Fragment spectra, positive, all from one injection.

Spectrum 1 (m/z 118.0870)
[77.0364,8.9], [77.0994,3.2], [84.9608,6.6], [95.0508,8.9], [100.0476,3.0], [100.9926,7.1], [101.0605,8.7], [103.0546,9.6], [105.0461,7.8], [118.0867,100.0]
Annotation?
Tentative composition C5H12NO2+. It comes off at 56 s.

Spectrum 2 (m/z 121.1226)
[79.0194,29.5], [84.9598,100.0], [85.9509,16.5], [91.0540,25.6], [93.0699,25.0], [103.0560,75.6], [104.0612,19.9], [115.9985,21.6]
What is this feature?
Tentative composition C6H17O2+. This ion alone may not settle the call. It comes off at 56 s.

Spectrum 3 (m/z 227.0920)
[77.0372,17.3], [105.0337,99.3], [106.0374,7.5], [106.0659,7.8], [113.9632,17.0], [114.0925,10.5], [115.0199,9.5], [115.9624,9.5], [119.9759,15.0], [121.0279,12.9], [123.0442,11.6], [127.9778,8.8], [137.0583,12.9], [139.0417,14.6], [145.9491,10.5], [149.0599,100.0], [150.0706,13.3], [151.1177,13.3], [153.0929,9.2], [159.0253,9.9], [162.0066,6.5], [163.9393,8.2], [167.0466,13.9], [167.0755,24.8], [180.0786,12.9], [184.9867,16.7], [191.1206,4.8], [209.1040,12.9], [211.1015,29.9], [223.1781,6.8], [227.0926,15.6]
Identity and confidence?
Tentative composition C11H15O5+. It comes off at 51 s.

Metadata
Species: Homo sapiens
Mass spectrometer: maXis
Run details: extract: ethanol extraction; material: stool; recent antibiotic use: <1 week
Study: CMI - UVA Fecal Metabolomics 10.11.2018
Tags: CMI, GNPS, Fecal, Metabolomics
